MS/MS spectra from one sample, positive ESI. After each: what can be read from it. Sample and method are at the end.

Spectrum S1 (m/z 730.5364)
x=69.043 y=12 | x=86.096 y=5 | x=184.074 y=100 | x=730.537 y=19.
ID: Likely formula C40H76NO8P ([M+H]+, ion C40H77NO8P+). It comes off at 22.5 min.
Annotated peaks: 730.537 C40H77NO8P+ precursor; 184.074 C12H10NO+; 86.096 C5H12N+

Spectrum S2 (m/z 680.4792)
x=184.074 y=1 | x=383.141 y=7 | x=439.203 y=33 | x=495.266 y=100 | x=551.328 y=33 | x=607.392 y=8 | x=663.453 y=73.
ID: Likely Tris(2,4-di-tert-butylphenyl)phosphate, CC(C)(C)c1ccc(OP(=O)(Oc2ccc(C(C)(C)C)cc2C(C)(C)C)Oc2ccc(C(C)(C)C)cc2C(C)(C)C)c(C(C)(C)C)c1 (C42H63O4P, [M+NH4]+). Likely class: Organic phosphoric acids and derivatives. It comes off at 22.2 min.
Possible structures for C42H63O4P [M+NH4]+ (probability): Tris(2,4-di-tert-butylphenyl)phosphate, CC(C)(C)c1ccc(OP(=O)(Oc2ccc(C(C)(C)C)cc2C(C)(C)C)Oc2ccc(C(C)(C)C)cc2C(C)(C)C)c(C(C)(C)C)c1: 0.83; something else: 0.17
Annotated peaks: 663.453 C42H64O4P+ (NH3 lost); 607.392 C38H56O4P+ (C4H11N lost); 551.328 C34H48O4P+; 495.266 C30H40O4P+; 439.203 C26H32O4P+; 383.141 C22H24O4P+

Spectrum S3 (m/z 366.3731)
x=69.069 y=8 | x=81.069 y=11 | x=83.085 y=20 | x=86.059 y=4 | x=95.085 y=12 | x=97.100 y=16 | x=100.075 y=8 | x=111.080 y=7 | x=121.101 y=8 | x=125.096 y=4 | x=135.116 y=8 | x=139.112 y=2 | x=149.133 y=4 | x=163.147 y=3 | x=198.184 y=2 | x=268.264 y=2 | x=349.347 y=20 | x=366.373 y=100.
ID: Composition C24H48NO+; not identified further. It comes off at 19.0 min.
Annotated peaks: 366.373 C24H48NO+ precursor; 198.184 C12H24NO+; 163.147 C12H19+; 149.133 C11H17+; 139.112 C9H15O+; 135.116 C10H15+; 125.096 C8H13O+; 121.101 C9H13+; 111.080 C7H11O+; 100.075 C5H10NO+; 97.100 C7H13+; 95.085 C7H11+; 86.059 C4H8NO+; 83.085 C6H11+; 81.069 C6H9+; 69.069 C5H9+

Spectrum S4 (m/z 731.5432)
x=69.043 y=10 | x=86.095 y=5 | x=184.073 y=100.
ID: Probably PC 32:2, C40H76NO8P, as [M+H]+. What was isolated is the M+1 isotope of that ion. It comes off at 22.5 min.

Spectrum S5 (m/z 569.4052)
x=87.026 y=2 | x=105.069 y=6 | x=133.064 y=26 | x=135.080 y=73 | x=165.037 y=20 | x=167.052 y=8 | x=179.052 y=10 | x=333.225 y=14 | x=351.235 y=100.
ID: Ion formula probably C33H61O3S2+. It comes off at 18.8 min.
Possible structures for C33H60O3S2 [M+H]+ (probability): Cc1cc(CSCCCCCCCCCCCCO)cc(CSCCCCCCCCCCCCO)c1O (in silico): 0.14; something else: 0.86
Annotated peaks: 179.052 C10H11OS+; 167.052 C9H11OS+; 165.037 C9H9OS+; 135.080 C9H11O+; 133.064 C9H9O+; 105.069 C8H9+

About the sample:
Sample origin: Mus musculus
Instrument: impact II
Preparation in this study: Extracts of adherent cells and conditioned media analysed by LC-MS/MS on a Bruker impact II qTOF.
Strain: RAW264.7
Dose: MOI 20
Material: cells
Time: 24 h post exposure
Treatment: exposed to B. thailandensis
Study: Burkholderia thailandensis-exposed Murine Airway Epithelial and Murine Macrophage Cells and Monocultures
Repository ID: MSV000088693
